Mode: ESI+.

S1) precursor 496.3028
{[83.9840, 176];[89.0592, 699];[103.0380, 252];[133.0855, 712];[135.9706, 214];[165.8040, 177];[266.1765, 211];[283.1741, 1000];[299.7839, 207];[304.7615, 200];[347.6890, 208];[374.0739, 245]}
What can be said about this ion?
Formula candidates: C23H47NO8P+ (score 0.10, explains 60%). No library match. Elutes at 4.2 min. Collision energy 35.

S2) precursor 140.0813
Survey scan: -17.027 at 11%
{[57.9346, 27];[68.0491, 41] = C4H6N+ (C2H4N2O lost);[70.0647, 1000] = C4H8N+ (C2H2N2O lost);[95.0599, 59] = C5H7N2+ (CH3NO lost);[112.0863, 57] = C5H10N3+ (CO lost);[116.9713, 25];[140.0811, 328] = C6H10N3O+ (precursor)}
Which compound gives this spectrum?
C6H10N3O+; most likely C6H9N3O as [M+H]+. No structure assigned. (p = 0.70). Elutes at 4.1 min. Collision energy 35.

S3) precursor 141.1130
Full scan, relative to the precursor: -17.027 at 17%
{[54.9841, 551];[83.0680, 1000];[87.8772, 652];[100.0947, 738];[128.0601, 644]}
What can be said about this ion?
C6H13N4+; most likely C6H12N4 as [M+H]+. No structure assigned. Much of the strong signal is not assigned to this ion. Elutes at 4.1 min. Collision energy 35.

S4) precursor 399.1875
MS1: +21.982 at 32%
{[87.8932, 128];[101.0156, 126];[116.0702, 278] = C5H10NO2+;[128.0700, 1000] = C6H10NO2+;[156.0650, 184] = C7H10NO3+;[173.0912, 540] = C7H13N2O3+;[199.1071, 276] = C9H15N2O3+;[227.1017, 187] = C10H15N2O4+ (C7H12N2O3 lost);[331.0475, 142]}
Which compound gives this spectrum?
C17H27N4O7+; most likely C17H26N4O7 as [M+H]+. No structure assigned. Class: Polypeptides. (p = 0.81). Elutes at 4.2 min. Collision energy 35.

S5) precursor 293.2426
{[79.8747, 88];[101.0593, 95] = C5H9O2+ (C9H24N2O2 lost);[160.1325, 1000] = C8H18NO2+ (piece *CCN(CC(C)O)CC(C)O);[178.9439, 104]}
Best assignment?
Likely Edetol, CC(O)CN(CCN(CC(C)O)CC(C)O)CC(C)O (C14H32N2O4, [M+H]+). Class: Organonitrogen compounds. (p = 0.76). Elutes at 4.1 min. Collision energy 35.
Chance of each structure for C14H32N2O4 [M+H]+: Edetol, CC(O)CN(CCN(CC(C)O)CC(C)O)CC(C)O 0.76; OCCCN(CCCO)CCN(CCCO)CCCO 0.17; something else 0.07

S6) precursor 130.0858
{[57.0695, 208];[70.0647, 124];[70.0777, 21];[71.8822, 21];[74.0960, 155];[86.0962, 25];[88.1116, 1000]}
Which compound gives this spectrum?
C6H12NO2+; most likely C6H11NO2 as [M+H]+. No structure assigned. The spectrum may be mixed. Elutes at 4.2 min. Collision energy 35.

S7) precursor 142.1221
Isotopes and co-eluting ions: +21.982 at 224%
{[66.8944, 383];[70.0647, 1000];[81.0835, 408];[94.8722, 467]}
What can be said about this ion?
C8H16NO+; most likely C8H15NO as [M+H]+. No structure assigned. Elutes at 4.2 min. Collision energy 35.

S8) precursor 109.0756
{[50.9401, 17];[59.9675, 17];[68.0490, 26] = C4H6N+ (C2H3N lost);[81.0443, 97] = C4H5N2+ (C2H4 lost);[109.0755, 1000] = C6H9N2+ (precursor)}
What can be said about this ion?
C6H9N2+; most likely C6H8N2 as [M+H]+. No structure assigned. (p = 0.81). Elutes at 4.1 min. Collision energy 35.
Chance of each structure for C6H8N2 [M+H]+: 6-ethyl-1,2-diazabicyclo[3.1.0]hexa-2,4-diene, CCC1c2ccnn21 0.28; 2-(2H-azirin-3-yl)butanenitrile, CCC(C#N)C1=NC1 0.05; 6,7-dihydro-5H-pyrrolo[1,2-a]imidazole, c1cn2c(n1)CCC2 0.05; 4-prop-2-enyl-1H-pyrazole, C=CCc1cn[nH]c1 0.04; something else 0.58

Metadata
Source: Homo sapiens
Mass spectrometer: Obitrap ID-X Tribrid
Sample: decomposition stage: Skeletonised; material: tibial bone; time: 219 days post-mortem; method: HILIC, positive ESI, metabolomics; clinical group: deceased body donor
Title: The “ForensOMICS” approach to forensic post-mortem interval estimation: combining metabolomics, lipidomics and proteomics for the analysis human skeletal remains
